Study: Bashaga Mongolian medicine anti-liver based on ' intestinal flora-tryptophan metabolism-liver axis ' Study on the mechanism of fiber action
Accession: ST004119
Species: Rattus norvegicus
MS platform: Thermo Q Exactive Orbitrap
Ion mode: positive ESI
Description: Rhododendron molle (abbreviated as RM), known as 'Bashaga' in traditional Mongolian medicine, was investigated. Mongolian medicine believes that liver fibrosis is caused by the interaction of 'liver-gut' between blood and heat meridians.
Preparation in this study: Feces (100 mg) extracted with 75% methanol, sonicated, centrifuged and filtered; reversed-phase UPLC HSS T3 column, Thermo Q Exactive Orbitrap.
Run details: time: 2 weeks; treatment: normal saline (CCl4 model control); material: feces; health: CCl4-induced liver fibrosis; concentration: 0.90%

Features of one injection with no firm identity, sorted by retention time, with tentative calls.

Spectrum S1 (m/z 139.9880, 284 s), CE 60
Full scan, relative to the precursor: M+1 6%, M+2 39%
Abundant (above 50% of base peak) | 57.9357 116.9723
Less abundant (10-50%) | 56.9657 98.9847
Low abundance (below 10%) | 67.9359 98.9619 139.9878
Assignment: Likely inorganic or metal-containing ion.

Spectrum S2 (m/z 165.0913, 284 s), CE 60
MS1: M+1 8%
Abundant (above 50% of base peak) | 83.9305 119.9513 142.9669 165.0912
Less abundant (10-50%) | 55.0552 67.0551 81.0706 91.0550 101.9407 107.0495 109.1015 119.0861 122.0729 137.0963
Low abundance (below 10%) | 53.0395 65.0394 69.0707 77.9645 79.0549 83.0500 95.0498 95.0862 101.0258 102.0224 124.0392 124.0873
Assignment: Composition C10H13O2+; not identified further.
Candidates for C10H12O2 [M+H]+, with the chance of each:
Duroquinone, CC1=C(C)C(=O)C(C)=C(C)C1=O: 0.25
CC1=C2CCC(C)C=C2OC1=O: 0.03
none of these: 0.72
Assigned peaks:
53.0395 C4H5+
55.0552 C4H7+
65.0394 C5H5+
67.0551 C5H7+
69.0707 C5H9+
79.0549 C6H7+
81.0706 C6H9+
83.0500 C5H7O+
91.0550 C7H7+
95.0498 C6H7O+
95.0862 C7H11+
107.0495 C7H7O+
109.1015 C8H13+
119.0861 C9H11+
122.0729 C8H10O+•
137.0963 C9H13O+
165.0912 precursor

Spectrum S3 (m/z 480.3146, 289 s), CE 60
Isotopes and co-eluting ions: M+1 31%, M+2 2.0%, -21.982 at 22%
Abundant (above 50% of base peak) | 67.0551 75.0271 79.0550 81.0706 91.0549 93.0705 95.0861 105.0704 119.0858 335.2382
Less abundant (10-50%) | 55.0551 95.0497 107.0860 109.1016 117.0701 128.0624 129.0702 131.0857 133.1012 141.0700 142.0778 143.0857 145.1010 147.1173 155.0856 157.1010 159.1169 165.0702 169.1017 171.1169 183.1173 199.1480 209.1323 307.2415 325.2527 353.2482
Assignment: Ion C27H46NO4S+, likely [M+H]+ of C27H45NO4S; structure open.
Candidates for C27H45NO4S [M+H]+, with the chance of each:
CSCCNC(=O)CCC(C)C1CCC2C3C(O)CC4CC(O)CCC4(C)C3CC(=O)C12C (in silico): 0.16
CSCCNC(=O)CCC(C)C1CCC2C3C(=O)C(O)C4CC(O)CCC4(C)C3CCC12C (in silico): 0.04
none of these: 0.80
Assigned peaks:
55.0551 C4H7+
67.0551 C5H7+
75.0271 C3H7S+
79.0550 C6H7+
81.0706 C6H9+
91.0549 C7H7+
93.0705 C7H9+
95.0497 C6H7O+
95.0861 C7H11+
105.0704 C8H9+
107.0860 C8H11+
109.1016 C8H13+
117.0701 C9H9+
119.0858 C9H11+
128.0624 C10H8+•
129.0702 C10H9+
131.0857 C10H11+
133.1012 C10H13+
141.0700 C11H9+
142.0778 C11H10+•
143.0857 C11H11+
145.1010 C11H13+
147.1173 C11H15+
155.0856 C12H11+
157.1010 C12H13+
159.1169 C12H15+
165.0702 C13H9+
169.1017 C13H13+
171.1169 C13H15+
183.1173 C14H15+
335.2382 C24H31O+
353.2482 C24H33O2+

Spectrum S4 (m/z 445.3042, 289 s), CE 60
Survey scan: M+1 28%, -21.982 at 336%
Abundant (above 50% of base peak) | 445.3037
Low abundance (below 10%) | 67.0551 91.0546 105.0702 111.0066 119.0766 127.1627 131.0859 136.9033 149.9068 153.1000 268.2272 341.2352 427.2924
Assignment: Best ion formula, uncertain: C24H42N2NaO4+.
Assigned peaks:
67.0551 C5H7+
91.0546 C7H7+
105.0702 C8H9+
111.0066 C3H4NaO3+
131.0859 C10H11+
153.1000 C6H14N2NaO+
341.2352 C20H32NNaO2+•
445.3037 precursor

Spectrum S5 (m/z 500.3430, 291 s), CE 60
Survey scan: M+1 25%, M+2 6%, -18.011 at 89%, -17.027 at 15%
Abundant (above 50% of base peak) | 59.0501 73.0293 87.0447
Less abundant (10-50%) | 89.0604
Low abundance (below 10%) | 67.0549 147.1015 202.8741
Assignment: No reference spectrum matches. No confident formula. By mass alone: 89.0604 C4H9O2+, 87.0447 C4H7O2+, 67.0549 C5H7+.

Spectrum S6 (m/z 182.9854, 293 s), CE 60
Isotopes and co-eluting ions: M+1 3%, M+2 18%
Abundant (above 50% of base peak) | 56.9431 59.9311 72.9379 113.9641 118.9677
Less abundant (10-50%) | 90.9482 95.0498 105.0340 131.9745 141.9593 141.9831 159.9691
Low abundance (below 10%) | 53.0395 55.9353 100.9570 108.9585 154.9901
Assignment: Likely inorganic or metal-containing ion.

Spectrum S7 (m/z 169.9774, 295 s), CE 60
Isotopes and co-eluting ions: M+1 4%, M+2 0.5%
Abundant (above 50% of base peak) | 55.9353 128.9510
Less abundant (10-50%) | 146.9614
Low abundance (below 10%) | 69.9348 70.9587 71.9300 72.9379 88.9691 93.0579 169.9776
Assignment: Likely inorganic or metal-containing ion.

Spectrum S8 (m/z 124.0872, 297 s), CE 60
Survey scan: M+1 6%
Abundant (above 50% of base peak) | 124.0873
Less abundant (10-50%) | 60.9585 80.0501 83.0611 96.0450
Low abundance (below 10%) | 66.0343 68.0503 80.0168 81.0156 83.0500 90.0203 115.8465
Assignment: Best ion formula, uncertain: C6H10N3+. The call may need more than this one scan.
